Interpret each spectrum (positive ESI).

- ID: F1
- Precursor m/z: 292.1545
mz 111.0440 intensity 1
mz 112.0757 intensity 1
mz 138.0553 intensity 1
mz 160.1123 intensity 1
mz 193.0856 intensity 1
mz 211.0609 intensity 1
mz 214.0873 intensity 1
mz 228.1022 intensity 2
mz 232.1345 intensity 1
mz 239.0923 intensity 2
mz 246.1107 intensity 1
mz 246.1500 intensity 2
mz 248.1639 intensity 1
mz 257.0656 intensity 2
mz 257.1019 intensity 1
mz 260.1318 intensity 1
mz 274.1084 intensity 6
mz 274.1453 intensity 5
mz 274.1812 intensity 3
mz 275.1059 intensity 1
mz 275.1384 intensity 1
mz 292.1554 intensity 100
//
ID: Neutral losses: CO2 to 248.1639, CH2O2 to 246.1500, C2H4O2 to 232.1345, C5H8O4 to 160.1123. C16H22NO4+; most likely C16H21NO4 as [M+H]+. No structure assigned. Retention time: 44 s.

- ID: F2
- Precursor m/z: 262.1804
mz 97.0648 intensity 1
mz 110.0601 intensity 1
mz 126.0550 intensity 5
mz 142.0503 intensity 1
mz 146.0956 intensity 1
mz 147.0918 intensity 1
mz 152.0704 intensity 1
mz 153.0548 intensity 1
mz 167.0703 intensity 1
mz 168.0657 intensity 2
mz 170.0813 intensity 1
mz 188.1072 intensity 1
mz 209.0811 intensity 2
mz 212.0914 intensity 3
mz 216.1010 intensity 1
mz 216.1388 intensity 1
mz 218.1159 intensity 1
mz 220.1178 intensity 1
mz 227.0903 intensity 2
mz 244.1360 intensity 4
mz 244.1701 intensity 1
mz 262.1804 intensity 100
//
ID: Neutral losses: H2O to 244.1701, C2H6O to 216.1388. Ion formula probably C16H24NO2+. The call may need more than this one scan. Retention time: 45 s.

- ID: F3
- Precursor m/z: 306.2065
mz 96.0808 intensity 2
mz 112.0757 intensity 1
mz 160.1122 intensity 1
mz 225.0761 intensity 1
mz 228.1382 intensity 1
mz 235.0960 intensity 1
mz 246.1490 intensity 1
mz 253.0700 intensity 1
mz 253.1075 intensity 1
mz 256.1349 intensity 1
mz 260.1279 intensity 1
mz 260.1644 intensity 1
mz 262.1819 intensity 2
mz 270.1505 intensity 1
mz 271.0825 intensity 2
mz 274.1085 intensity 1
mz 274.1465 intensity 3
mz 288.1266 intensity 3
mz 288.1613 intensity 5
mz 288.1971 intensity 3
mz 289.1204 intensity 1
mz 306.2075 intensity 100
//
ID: Neutral losses: H2O to 288.1971, C2H6O to 260.1644. By mass alone: 160.1122 C11H14N+, 112.0757 C6H10NO+, 96.0808 C6H10N+. Retention time: 43 s.

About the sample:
Source given for the study: environmental samples
Mass spectrometer: Q Exactive
Preparation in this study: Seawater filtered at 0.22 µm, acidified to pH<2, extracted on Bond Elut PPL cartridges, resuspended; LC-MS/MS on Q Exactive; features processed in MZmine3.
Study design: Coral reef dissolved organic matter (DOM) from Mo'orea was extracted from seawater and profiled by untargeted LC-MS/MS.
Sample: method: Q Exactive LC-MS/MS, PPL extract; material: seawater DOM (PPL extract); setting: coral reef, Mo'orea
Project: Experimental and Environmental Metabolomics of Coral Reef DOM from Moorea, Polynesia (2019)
